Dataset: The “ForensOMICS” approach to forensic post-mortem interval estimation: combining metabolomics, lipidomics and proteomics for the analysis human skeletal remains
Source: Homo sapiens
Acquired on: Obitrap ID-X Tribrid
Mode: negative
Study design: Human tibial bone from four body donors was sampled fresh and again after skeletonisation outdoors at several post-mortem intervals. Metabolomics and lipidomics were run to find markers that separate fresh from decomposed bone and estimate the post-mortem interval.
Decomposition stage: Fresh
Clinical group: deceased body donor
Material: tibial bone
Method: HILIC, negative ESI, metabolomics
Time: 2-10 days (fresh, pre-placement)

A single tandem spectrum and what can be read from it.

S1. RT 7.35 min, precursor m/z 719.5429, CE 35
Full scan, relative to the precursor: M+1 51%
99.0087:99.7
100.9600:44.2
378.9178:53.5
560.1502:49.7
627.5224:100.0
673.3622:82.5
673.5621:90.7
Tentative composition C43H75O8-. A better scan would help confirm this. Much of the strong signal is not assigned to this ion.
